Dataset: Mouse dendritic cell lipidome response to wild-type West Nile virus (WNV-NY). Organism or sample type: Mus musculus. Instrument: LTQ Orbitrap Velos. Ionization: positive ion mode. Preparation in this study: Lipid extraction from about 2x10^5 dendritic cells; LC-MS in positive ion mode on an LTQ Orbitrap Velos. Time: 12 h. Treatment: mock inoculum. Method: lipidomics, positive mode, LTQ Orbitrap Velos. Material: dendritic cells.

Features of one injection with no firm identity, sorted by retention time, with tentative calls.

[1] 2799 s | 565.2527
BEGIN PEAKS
509.1889 / 100 C25H35O7P2+ (loss of C4H8)
565.2517 / 66 C29H43O7P2+ (precursor)
279.1164 / 63 C15H20O3P+
223.0534 / 52 C11H12O3P+
271.2076 / 48 C19H27O+
453.1259 / 44 C21H27O7P2+
215.1443 / 36 C15H19O+
335.1797 / 26 C19H28O3P+
377.0941 / 20 C15H23O7P2+
159.0814 / 16 C11H11O+
213.1655 / 9 C16H21+
310.3117 / 9
243.1753 / 8 C17H23O+
282.2814 / 8
241.0635 / 8 C11H14O4P+
193.0429 / 8
397.0623 / 7 C17H19O7P2+
297.1275 / 6 C15H22O4P+
299.3076 / 6
327.3401 / 4
175.0164 / 3
231.1764 / 3
231.0790 / 3
309.3283 / 3
147.1184 / 2
197.1346 / 2
281.2996 / 2
END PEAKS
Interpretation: Best ion formula, uncertain: C29H43O7P2+. (p = 0.58)

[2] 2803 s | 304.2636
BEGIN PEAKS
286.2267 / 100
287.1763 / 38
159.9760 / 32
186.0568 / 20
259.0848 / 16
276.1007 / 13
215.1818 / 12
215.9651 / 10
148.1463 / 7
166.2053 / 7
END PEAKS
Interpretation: The ion is C18H35NNaO+. This ion alone may not settle the call.

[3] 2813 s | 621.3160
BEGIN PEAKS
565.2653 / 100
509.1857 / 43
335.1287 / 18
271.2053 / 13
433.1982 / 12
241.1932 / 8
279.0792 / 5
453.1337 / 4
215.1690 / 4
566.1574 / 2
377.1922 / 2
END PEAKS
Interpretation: The ion is C33H51O7P2+. A better scan would help confirm this.

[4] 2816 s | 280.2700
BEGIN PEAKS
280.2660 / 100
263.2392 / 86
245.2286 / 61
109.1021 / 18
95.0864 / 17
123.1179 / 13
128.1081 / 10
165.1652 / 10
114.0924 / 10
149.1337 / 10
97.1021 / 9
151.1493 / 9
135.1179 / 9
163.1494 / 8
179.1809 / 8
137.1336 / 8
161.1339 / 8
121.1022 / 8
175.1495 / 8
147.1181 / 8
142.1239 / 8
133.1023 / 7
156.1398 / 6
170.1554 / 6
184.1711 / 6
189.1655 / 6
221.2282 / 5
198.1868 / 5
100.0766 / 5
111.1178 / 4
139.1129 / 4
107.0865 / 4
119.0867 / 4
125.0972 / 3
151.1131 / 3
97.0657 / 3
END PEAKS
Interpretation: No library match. No formula scored well.

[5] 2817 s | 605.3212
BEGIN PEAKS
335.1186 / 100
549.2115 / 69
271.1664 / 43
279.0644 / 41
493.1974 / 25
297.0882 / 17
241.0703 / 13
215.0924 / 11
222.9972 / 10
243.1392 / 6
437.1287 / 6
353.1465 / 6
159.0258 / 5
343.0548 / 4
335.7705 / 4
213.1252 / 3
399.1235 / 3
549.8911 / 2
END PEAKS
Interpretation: The ion is C33H51O6P2+. A better scan would help confirm this.

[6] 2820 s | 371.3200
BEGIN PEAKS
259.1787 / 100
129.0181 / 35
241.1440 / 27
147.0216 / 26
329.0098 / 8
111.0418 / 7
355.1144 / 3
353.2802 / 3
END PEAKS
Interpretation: The ion is C22H43O4+. A better scan would help confirm this. Some main peaks are unassigned, so the spectrum may be mixed.

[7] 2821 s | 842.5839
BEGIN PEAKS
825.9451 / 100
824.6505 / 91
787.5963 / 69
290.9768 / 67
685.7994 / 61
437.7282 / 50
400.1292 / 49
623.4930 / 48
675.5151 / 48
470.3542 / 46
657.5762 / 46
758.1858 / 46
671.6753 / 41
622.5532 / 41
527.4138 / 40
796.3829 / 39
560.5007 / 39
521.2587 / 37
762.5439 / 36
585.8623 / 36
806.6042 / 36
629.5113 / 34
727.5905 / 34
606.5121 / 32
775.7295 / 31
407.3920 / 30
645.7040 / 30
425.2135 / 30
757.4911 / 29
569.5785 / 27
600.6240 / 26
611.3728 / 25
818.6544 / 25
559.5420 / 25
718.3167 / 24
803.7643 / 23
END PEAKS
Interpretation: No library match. No formula scored well. Precursor loses HCl to 806.6042.

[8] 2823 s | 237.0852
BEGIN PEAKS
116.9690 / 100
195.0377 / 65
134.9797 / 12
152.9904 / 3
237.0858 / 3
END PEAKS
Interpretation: Likely calcium adduct ion: CaC8H21O3S+. (p = 0.93)

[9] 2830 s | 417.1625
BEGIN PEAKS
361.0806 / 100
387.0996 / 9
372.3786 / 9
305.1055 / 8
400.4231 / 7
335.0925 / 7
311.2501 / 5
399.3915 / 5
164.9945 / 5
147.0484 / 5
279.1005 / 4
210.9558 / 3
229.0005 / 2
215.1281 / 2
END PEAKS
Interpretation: The ion is C19H31O6P2+. A better scan would help confirm this. Some main peaks are unassigned, so the spectrum may be mixed.

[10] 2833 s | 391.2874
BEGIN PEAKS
149.0243 / 100 C8H5O3+
95.0863 / 39 C7H11+
121.1020 / 36 C9H13+
109.1020 / 34 C8H13+
135.1177 / 32 C10H15+
97.0656 / 31 C6H9O+
373.3482 / 28
97.1019 / 18 C7H13+
123.1177 / 18 C9H15+
107.0862 / 17 C8H11+
149.1333 / 15 C11H17+
93.0706 / 14 C7H9+
147.1178 / 13 C11H15+
119.0862 / 9 C9H11+
133.1017 / 9 C10H13+
137.1335 / 9 C10H17+
161.1332 / 9 C12H17+
111.0813 / 8 C7H11O+
163.1491 / 7 C12H19+
335.2981 / 6 C22H39O2+ (loss of C2O2)
111.1180 / 6 C8H15+
355.3418 / 6
131.0870 / 5 C10H11+
177.1653 / 5 C13H21+
137.0974 / 4 C9H13O+
175.1492 / 4 C13H19+
293.3034 / 4
123.0811 / 3
167.0008 / 3
151.1118 / 3
293.7330 / 3
151.1485 / 3
290.9661 / 3
343.1284 / 3
158.8015 / 3
END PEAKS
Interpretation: Likely formula C24H38O4 ([M+H]+, ion C24H39O4+). (p = 0.71)

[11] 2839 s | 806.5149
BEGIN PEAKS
806.5140 / 100 C48H69N3NaO6+ (precursor)
370.1769 / 19 C18H25N3NaO4+
588.3458 / 14
152.0079 / 5 C3H3N3NaO3+
219.1760 / 4 C15H23O+
241.1584 / 4 C15H22NaO+
184.0748 / 3 C10H11NNaO+
END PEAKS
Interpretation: [M+Na]+ of C48H69N3O6; a weak lead is CC(C)Cc1cc(Cn2c(=O)n(Cc3cc(CC(C)C)c(O)c(C(C)(C)C)c3)c(=O)n(Cc3cc(CC(C)C)c(O)c(C(C)(C)C)c3)c2=O)cc(C(C)(C)C)c1O or something close to it. (p = 0.51).
Ranked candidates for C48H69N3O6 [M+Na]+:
  Irganox 3114, CC(C)(C)c1cc(Cn2c(=O)n(Cc3cc(C(C)(C)C)c(O)c(C(C)(C)C)c3)c(=O)n(Cc3cc(C(C)(C)C)c(O)c(C(C)(C)C)c3)c2=O)cc(C(C)(C)C)c1O (0.30)
  CC(C)Cc1cc(Cn2c(=O)n(Cc3cc(CC(C)C)c(O)c(C(C)(C)C)c3)c(=O)n(Cc3cc(CC(C)C)c(O)c(C(C)(C)C)c3)c2=O)cc(C(C)(C)C)c1O (0.03)
  none of these (0.67)

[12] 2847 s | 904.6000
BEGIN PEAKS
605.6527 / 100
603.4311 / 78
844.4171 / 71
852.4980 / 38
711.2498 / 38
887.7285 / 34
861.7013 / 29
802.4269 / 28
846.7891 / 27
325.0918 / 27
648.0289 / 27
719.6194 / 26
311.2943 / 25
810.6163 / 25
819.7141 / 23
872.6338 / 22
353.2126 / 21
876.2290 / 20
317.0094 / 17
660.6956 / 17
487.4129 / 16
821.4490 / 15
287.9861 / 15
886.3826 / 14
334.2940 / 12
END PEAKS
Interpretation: Best ion formula, uncertain: C47H87NO13P+.

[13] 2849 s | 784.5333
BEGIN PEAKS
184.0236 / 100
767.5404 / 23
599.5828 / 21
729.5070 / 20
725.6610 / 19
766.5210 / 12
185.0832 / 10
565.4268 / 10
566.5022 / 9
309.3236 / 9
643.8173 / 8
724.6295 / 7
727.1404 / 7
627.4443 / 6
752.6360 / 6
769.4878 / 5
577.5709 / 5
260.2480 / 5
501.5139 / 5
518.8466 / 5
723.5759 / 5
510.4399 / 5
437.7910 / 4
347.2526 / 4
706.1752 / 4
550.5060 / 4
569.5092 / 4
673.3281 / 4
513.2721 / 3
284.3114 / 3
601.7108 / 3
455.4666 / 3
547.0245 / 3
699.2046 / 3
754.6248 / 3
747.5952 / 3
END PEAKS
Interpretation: Best ion formula, uncertain: C48H70N3O6+. This ion alone may not settle the call.

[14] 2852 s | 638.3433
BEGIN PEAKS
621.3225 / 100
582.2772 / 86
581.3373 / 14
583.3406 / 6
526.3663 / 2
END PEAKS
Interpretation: Best ion formula, uncertain: C33H54NO7P2+. This ion alone may not settle the call.

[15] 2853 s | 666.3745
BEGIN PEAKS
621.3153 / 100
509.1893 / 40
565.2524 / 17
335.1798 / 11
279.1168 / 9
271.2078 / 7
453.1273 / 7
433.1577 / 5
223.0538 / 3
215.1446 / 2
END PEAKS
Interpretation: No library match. Formula candidates: C35H58NO7P2+ (score 0.48, explains 100%). Precursor loses C2H7N to 621.3153.

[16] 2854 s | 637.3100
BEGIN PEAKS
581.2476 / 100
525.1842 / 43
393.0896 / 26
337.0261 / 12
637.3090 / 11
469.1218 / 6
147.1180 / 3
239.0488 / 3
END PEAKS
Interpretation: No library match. Formula candidates: C33H51O8P2+ (score 0.18, explains 100%). Precursor loses C4H8 to 581.2476.
